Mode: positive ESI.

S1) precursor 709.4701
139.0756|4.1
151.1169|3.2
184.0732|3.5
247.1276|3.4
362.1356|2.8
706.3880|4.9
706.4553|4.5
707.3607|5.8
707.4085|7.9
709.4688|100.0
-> By mass alone: 139.0756 C8H11O2+. Formula: undetermined. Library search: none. RT = 291 s

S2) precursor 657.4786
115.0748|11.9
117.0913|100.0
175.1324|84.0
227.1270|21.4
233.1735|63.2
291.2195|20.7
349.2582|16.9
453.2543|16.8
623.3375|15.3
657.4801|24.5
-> [M+H]+ of C33H68O12, probably PPG (11), CC(O)COC(C)COC(C)COC(C)COC(C)COC(C)COC(C)COC(C)COC(C)COC(C)COC(C)CO. Likely class: Organooxygen compounds. Confidence 0.80. RT = 307 s.
Peak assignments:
  657.4801 = C33H69O12+ precursor
  349.2582 = C18H37O6+
  233.1735 = C12H25O4+
  227.1270 = C12H19O4+
  175.1324 = C9H19O3+
  117.0913 = C6H13O2+
  115.0748 = C6H11O2+
Possible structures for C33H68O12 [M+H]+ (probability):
  PPG (11), CC(O)COC(C)COC(C)COC(C)COC(C)COC(C)COC(C)COC(C)COC(C)COC(C)COC(C)CO (0.80)
  none of these (0.20)

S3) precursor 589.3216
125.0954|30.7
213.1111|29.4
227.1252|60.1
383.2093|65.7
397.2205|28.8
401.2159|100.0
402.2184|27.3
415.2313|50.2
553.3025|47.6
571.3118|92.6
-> Ion formula probably C29H49O12+. RT = 292 s.
Peak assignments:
  571.3118 = C29H47O11+ (H2O lost)
  415.2313 = C21H35O8+
  401.2159 = C20H33O8+
  397.2205 = C21H33O7+
  213.1111 = C11H17O4+
  125.0954 = C8H13O+

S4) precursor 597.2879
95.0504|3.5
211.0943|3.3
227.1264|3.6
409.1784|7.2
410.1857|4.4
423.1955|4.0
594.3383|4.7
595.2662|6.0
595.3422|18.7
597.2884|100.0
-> Ion formula probably C28H46NaO12+. A better scan would help confirm this. RT = 283 s

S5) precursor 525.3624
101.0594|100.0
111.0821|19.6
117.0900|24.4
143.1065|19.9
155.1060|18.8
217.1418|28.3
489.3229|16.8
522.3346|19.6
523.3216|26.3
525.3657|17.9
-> Composition C26H53O10+; not identified further. A better scan would help confirm this. RT = 297 s

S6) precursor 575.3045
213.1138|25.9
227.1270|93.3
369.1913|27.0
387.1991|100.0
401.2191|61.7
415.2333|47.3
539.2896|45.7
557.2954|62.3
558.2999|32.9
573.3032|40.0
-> Ion formula probably C28H47O12+. RT = 285 s.
Peak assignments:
  558.2999 = C28H46O11+•
  557.2954 = C28H45O11+ (H2O lost)
  415.2333 = C21H35O8+
  387.1991 = C19H31O8+
  369.1913 = C19H29O7+
  227.1270 = C12H19O4+

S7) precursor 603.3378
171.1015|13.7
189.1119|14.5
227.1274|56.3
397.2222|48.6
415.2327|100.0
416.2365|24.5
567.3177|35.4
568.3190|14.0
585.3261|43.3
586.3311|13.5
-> Ion formula probably C30H51O12+. RT = 304 s.
Peak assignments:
  585.3261 = C30H49O11+ (H2O lost)
  567.3177 = C30H47O10+ (2 H2O lost)
  415.2327 = C21H35O8+
  397.2222 = C21H33O7+
  227.1274 = C12H19O4+
  189.1119 = C9H17O4+
  171.1015 = C9H15O3+

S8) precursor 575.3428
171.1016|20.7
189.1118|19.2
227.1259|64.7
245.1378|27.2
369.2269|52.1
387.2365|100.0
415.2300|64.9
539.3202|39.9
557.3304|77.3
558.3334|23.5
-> Ion formula probably C29H51O11+. RT = 298 s.
Peak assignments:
  557.3304 = C29H49O10+ (H2O lost)
  539.3202 = C29H47O9+ (2 H2O lost)
  415.2300 = C21H35O8+
  387.2365 = C20H35O7+
  369.2269 = C20H33O6+
  245.1378 = C12H21O5+
  189.1118 = C9H17O4+
  171.1016 = C9H15O3+

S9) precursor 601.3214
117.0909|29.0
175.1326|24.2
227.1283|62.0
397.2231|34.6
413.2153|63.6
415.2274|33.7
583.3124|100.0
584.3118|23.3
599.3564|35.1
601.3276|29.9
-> Composition C30H49O12+; not identified further. A better scan would help confirm this. Confidence 0.91. RT = 296 s.
Peak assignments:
  601.3276 = C30H49O12+ precursor
  583.3124 = C30H47O11+ (H2O lost)
  413.2153 = C21H33O8+
  397.2231 = C21H33O7+
  227.1283 = C12H19O4+
  175.1326 = C9H19O3+
  117.0909 = C6H13O2+

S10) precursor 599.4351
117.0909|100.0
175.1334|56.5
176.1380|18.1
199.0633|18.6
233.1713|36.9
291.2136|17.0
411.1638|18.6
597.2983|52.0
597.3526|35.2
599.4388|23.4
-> Tentatively PPG (10), CC(O)COC(C)COC(C)COC(C)COC(C)COC(C)COC(C)COC(C)COC(C)COC(C)CO (C30H62O11, [M+H]+). RT = 288 s

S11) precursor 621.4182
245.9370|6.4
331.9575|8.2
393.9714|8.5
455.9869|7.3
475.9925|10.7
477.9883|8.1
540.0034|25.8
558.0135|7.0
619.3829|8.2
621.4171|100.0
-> Composition C30H62NaO11+; not identified further. Another ion of the same compound would help confirm this. RT = 288 s

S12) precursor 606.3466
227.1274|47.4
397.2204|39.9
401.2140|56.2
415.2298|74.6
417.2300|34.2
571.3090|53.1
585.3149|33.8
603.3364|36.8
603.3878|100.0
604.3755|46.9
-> Composition C29H52NO12+; not identified further. A better scan would help confirm this. RT = 296 s

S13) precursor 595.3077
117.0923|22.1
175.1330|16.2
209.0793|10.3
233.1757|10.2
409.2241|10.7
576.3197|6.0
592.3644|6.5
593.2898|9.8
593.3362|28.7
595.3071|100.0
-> Ion formula probably C29H48NaO11+. Another ion of the same compound would help confirm this. RT = 290 s

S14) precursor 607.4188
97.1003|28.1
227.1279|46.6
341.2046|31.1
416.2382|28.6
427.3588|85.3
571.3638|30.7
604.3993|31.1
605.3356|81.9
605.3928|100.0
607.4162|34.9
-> Ion formula probably C35H59O8+. A better scan would help confirm this. RT = 310 s

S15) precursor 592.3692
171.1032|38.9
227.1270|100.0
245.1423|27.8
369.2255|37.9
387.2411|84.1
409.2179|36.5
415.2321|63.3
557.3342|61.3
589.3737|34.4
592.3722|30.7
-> Composition C29H54NO11+; not identified further. RT = 299 s

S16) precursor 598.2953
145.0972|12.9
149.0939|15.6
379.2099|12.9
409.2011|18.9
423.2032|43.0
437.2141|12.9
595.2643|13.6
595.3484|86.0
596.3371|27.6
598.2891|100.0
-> By mass alone: 145.0972 C6H13N2O2+. Formula: undetermined. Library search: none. RT = 284 s

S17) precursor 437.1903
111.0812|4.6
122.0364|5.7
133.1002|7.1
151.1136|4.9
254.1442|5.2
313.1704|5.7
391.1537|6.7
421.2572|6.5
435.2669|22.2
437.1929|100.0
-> Formula: undetermined. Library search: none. RT = 301 s

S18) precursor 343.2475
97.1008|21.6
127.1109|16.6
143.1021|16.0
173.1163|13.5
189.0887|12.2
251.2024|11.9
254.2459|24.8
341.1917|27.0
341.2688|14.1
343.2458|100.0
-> Ion formula probably C19H35O5+. A better scan would help confirm this. RT = 314 s

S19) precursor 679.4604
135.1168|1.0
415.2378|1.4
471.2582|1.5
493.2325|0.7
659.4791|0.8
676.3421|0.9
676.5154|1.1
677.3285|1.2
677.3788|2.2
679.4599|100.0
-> Composition C33H68NaO12+; not identified further. Another ion of the same compound would help confirm this. RT = 307 s

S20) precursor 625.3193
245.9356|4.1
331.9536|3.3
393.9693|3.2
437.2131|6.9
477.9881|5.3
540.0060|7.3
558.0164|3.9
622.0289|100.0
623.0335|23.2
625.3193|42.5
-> Ion formula probably C30H50NaO12+. Another ion of the same compound would help confirm this. Some main peaks are unassigned, so the spectrum may be mixed. RT = 303 s

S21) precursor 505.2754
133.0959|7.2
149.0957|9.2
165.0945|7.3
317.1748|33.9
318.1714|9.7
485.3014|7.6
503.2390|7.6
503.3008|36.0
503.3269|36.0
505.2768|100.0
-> Ion formula probably C26H42NaO8+. A better scan would help confirm this. RT = 298 s

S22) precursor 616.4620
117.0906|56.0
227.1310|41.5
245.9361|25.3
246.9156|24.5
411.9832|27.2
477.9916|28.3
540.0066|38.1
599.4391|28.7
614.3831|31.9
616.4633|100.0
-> Composition C30H66NO11+; not identified further. A better scan would help confirm this. Some main peaks are unassigned, so the spectrum may be mixed. RT = 290 s

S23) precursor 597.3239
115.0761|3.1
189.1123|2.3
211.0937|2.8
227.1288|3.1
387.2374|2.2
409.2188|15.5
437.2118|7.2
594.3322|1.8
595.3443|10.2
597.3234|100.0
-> Ion formula probably C29H50NaO11+. RT = 300 s.
Peak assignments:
  597.3234 = C29H50NaO11+ precursor
  437.2118 = C21H34NaO8+
  409.2188 = C20H34NaO7+
  387.2374 = C20H35O7+
  211.0937 = C9H16NaO4+
  189.1123 = C9H17O4+
  115.0761 = C6H11O2+

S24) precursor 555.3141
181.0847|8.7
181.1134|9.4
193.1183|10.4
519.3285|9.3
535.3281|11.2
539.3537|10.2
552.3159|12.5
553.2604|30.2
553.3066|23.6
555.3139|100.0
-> Ion formula probably C27H48NaO10+. Another ion of the same compound would help confirm this. RT = 283 s

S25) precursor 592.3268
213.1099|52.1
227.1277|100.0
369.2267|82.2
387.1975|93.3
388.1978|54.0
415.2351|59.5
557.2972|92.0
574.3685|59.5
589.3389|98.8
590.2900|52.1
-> Formula: undetermined. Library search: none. RT = 284 s

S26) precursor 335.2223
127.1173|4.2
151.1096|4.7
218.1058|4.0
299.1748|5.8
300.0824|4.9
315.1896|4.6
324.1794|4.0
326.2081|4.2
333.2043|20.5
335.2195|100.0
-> Ion formula probably C20H31O4+. A better scan would help confirm this. RT = 309 s

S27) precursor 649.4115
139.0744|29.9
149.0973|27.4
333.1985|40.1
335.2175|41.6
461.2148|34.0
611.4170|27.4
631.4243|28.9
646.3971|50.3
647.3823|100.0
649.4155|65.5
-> Formula: undetermined. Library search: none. RT = 312 s

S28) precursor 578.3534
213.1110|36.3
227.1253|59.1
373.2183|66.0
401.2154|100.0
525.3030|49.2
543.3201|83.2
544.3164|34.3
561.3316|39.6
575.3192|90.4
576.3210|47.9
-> Composition C28H52NO11+; not identified further. A better scan would help confirm this. RT = 288 s

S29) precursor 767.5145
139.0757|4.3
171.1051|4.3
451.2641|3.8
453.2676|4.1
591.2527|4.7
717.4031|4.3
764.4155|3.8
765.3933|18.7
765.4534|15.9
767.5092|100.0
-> By mass alone: 139.0757 C8H11O2+. Formula: undetermined. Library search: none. RT = 308 s

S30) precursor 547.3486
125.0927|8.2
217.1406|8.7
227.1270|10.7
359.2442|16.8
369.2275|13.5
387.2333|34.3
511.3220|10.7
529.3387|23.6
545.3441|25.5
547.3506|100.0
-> Neutral losses: H2O to 529.3387. Formula: undetermined. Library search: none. RT = 295 s

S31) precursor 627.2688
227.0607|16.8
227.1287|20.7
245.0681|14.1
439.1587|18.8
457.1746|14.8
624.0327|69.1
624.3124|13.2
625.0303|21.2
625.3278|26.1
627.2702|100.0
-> Ion formula probably C36H39N2O8+. Another ion of the same compound would help confirm this. RT = 293 s

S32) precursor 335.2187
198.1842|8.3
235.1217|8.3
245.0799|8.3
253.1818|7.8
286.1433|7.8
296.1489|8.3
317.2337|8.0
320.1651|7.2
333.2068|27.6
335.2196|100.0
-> Ion formula probably C18H32NaO4+. A better scan would help confirm this. RT = 309 s

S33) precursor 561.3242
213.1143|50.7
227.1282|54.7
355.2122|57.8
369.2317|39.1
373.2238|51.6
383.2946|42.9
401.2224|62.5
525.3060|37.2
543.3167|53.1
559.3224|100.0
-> Ion formula probably C28H49O11+. RT = 286 s

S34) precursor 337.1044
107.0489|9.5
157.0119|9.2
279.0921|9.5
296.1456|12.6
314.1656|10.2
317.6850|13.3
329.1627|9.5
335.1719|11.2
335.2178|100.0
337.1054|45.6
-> Ion formula probably C18H18NaO5+. A better scan would help confirm this. RT = 312 s
